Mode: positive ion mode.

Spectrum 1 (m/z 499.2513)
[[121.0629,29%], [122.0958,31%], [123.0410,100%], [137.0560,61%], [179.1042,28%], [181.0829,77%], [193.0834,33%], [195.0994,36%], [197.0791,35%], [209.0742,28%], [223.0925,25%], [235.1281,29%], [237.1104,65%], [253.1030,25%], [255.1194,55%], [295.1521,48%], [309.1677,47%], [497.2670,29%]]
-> Low-mass fragments fit 122.0958 C8H12N+. Formula: undetermined. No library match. Observed at 7.3 min.

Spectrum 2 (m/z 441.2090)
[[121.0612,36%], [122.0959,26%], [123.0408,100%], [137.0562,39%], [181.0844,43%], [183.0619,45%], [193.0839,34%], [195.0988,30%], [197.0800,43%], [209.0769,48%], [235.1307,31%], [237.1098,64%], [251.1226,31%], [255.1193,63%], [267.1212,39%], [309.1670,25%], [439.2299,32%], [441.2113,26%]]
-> C20H34NaO9+; most likely C20H34O9 as [M+Na]+. No structure assigned. This scan alone may not settle the call. Observed at 7.4 min.
Peaks: 121.0612 C6H10NaO+ | 181.0844 C10H13O3+ | 183.0619 C7H12NaO4+ | 195.0988 C9H16NaO3+ | 197.0800 C10H13O4+ | 209.0769 C9H14NaO4+ | 251.1226 C12H20NaO4+ | 255.1193 C11H20NaO5+ | 309.1670 C15H26NaO5+ | 441.2113 C20H34NaO9+ precursor

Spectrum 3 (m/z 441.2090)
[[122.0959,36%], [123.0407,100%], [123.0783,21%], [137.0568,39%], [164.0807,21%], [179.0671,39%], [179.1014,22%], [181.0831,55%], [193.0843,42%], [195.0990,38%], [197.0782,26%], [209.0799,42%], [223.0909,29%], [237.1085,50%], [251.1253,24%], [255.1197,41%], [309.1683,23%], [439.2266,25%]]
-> C20H34NaO9+; most likely C20H34O9 as [M+Na]+. No structure assigned. This scan alone may not settle the call. Observed at 7.4 min.
Peaks: 179.0671 C8H12NaO3+ | 181.0831 C8H14NaO3+ | 193.0843 C11H13O3+ | 195.0990 C9H16NaO3+ | 197.0782 C8H14NaO4+ | 209.0799 C11H13O4+ | 237.1085 C11H18NaO4+ | 255.1197 C11H20NaO5+

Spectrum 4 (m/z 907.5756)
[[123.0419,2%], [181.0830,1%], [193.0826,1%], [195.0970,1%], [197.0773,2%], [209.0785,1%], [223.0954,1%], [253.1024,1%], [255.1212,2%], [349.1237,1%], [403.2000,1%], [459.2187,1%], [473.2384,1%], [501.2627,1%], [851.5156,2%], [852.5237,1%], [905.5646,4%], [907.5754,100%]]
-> Best ion formula, uncertain: C48H84NaO14+. Observed at 7.4 min.
Peaks: 181.0830 C8H14NaO3+ | 193.0826 C9H14NaO3+ | 195.0970 C9H16NaO3+ | 197.0773 C8H14NaO4+ | 223.0954 C12H15O4+ | 253.1024 C11H18NaO5+ | 473.2384 C23H37O10+ | 501.2627 C23H42NaO10+ | 851.5156 C44H76NaO14+ | 852.5237 C44H77NaO14+• | 907.5754 C48H84NaO14+ precursor
Ranked candidates for C48H84O14 [M+Na]+: CCC1OC(C2(C)CC(C)C(O)(C3(C)CCC(C(OC)C4(O)OC(CC5(O)OC(C(C)C(O)CC6CCC(C)C(C(C)C(=O)O)O6)CCC5C)C(C)CC4C)O3)O2)CCC1(C)O: 31% | Alborixin, CCC1OC(C2(C)CC(C)C(O)(C3(C)CCC(C(O)C4(O)OC(CC5(O)OC(C(C)C(O)CC6OC(C(C)C(=O)O)C(C)CC6C)CCC5C)C(C)CC4C)O3)O2)CCC1(C)O: 9% | not listed: 60%

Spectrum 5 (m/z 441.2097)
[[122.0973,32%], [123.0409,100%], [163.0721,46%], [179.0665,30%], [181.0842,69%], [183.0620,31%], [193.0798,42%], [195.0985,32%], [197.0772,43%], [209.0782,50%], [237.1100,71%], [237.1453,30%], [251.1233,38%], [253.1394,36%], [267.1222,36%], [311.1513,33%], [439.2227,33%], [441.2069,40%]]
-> C20H34NaO9+; most likely C20H34O9 as [M+Na]+. No structure assigned. This scan alone may not settle the call. Observed at 7.4 min.
Peaks: 163.0721 C8H12NaO2+ | 179.0665 C8H12NaO3+ | 183.0620 C7H12NaO4+ | 195.0985 C9H16NaO3+ | 197.0772 C8H14NaO4+ | 209.0782 C9H14NaO4+ | 237.1453 C12H22NaO3+ | 251.1233 C12H20NaO4+ | 253.1394 C12H22NaO4+ | 267.1222 C14H19O5+ | 441.2069 C20H34NaO9+ precursor

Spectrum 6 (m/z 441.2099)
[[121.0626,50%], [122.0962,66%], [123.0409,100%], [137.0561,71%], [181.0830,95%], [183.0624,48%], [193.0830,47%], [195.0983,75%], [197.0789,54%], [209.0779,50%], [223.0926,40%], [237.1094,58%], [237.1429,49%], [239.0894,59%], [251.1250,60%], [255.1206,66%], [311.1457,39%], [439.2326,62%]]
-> C20H34NaO9+; most likely C20H34O9 as [M+Na]+. No structure assigned. This scan alone may not settle the call. Observed at 7.5 min.
Peaks: 121.0626 C6H10NaO+ | 181.0830 C8H14NaO3+ | 183.0624 C7H12NaO4+ | 193.0830 C9H14NaO3+ | 195.0983 C9H16NaO3+ | 209.0779 C9H14NaO4+ | 223.0926 C10H16NaO4+ | 237.1094 C11H18NaO4+

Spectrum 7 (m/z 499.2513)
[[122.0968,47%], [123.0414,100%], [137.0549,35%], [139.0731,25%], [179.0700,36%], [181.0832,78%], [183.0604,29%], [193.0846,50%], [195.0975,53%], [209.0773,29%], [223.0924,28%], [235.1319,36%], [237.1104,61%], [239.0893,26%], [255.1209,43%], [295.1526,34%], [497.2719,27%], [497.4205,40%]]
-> Best ion formula, uncertain: C23H40NaO10+. Observed at 7.5 min.
Peaks: 139.0731 C6H12NaO2+ | 179.0700 C10H11O3+ | 181.0832 C8H14NaO3+ | 193.0846 C11H13O3+ | 195.0975 C9H16NaO3+ | 209.0773 C9H14NaO4+ | 223.0924 C10H16NaO4+ | 235.1319 C14H19O3+

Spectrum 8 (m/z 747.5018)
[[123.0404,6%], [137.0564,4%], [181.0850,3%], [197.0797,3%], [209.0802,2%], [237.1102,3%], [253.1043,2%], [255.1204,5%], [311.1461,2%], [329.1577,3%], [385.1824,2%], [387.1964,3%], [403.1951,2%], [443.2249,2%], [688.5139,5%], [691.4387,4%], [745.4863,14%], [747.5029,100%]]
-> Mass differences fit C4H8 to 691.4387. Candidate ion formulas, none certain: C41H72NaO10+ 0.17. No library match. Observed at 7.5 min.

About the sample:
Source: Sarocladium implicatum
Instrument: impact HD
Preparation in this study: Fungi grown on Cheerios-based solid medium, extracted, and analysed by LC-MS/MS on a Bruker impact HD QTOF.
Medium: Cheerios-based medium
Material: fungal culture extract
Study: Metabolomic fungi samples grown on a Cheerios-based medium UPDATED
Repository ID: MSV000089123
